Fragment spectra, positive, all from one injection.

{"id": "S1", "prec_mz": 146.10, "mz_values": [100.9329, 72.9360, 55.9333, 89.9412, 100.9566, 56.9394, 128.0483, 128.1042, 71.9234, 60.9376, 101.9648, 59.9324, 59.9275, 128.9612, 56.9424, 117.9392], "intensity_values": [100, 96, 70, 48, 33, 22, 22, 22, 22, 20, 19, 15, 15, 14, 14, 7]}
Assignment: Reads as inorganic or metal-containing ion. Retention time: 5.9 min.

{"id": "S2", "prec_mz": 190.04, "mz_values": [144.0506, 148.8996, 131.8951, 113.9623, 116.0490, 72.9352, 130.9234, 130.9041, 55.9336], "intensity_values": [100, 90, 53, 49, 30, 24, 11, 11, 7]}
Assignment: Reads as inorganic or metal-containing ion. A better scan would help confirm this. Retention time: 5.9 min.

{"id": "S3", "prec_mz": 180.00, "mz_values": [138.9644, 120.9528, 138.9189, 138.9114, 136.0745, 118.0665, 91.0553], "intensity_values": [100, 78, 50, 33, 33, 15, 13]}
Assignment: Reads as inorganic or metal-containing ion. Retention time: 5.9 min.

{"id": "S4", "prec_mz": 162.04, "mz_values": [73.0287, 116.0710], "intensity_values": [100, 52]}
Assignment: By mass alone: 73.0287 C3H5O2+. Retention time: 5.9 min.

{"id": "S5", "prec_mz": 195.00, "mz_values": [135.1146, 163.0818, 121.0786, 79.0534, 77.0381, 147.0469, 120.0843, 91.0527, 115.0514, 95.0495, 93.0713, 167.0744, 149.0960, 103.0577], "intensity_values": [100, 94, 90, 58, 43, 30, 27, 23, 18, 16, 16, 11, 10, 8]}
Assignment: No annotation. Retention time: 5.9 min.

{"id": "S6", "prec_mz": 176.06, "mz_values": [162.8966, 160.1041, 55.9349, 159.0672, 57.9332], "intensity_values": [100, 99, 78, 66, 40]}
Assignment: Reads as inorganic or metal-containing ion. A better scan would help confirm this. The spectrum may be mixed. Retention time: 5.9 min.

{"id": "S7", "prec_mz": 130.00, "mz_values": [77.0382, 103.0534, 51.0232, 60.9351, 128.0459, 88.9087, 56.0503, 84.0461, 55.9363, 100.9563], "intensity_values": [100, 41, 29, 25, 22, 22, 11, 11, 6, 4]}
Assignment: Reads as inorganic or metal-containing ion. A better scan would help confirm this. Retention time: 5.9 min.

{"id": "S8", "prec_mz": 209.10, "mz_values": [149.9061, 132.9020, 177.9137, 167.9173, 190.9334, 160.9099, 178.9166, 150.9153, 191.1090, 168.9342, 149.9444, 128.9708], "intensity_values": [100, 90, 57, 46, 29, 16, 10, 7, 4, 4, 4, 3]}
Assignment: Reads as inorganic or metal-containing ion. Retention time: 5.9 min.

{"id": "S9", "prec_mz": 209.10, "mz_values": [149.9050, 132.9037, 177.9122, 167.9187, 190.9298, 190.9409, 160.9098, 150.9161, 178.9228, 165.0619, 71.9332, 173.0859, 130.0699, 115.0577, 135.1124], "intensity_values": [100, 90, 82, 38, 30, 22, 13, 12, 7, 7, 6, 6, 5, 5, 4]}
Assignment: Reads as inorganic or metal-containing ion. Retention time: 5.9 min.

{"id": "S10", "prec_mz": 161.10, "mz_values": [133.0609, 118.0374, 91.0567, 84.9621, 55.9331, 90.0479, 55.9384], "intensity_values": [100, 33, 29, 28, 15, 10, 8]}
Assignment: Reads as inorganic or metal-containing ion. A better scan would help confirm this. Retention time: 5.9 min.

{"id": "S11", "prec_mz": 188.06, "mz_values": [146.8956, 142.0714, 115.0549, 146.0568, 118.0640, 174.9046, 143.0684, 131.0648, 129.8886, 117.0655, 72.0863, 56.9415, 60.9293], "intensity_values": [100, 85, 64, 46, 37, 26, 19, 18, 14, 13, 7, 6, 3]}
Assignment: Reads as inorganic or metal-containing ion. A better scan would help confirm this. Retention time: 5.9 min.

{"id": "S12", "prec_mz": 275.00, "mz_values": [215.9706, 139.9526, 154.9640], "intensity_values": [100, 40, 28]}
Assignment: Reads as inorganic or metal-containing ion. A better scan would help confirm this. Retention time: 5.9 min.

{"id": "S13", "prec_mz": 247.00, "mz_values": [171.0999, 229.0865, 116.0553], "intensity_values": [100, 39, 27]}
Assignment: Reads as inorganic or metal-containing ion. A better scan would help confirm this. Retention time: 5.9 min.

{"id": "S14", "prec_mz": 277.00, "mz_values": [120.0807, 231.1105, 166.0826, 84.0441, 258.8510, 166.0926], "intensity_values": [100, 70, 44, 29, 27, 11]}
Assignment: Reads as inorganic or metal-containing ion. A better scan would help confirm this. Retention time: 5.9 min.

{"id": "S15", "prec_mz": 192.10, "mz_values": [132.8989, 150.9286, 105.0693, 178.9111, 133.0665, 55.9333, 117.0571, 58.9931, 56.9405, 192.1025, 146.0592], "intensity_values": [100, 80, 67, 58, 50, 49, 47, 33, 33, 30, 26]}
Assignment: Reads as inorganic or metal-containing ion. A better scan would help confirm this. Retention time: 5.9 min.

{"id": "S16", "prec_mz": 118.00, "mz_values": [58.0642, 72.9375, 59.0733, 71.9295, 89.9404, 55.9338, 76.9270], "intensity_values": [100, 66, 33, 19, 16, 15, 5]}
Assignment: Reads as inorganic or metal-containing ion. Retention time: 5.9 min.

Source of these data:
Organism or sample type: Mus musculus
Instrument: ABI Sciex 5600 TripleTOF
Material: serum
Treatment: none (chow diet)
Genotype: Ahr heterozygous (Ahr+/-)
Dataset: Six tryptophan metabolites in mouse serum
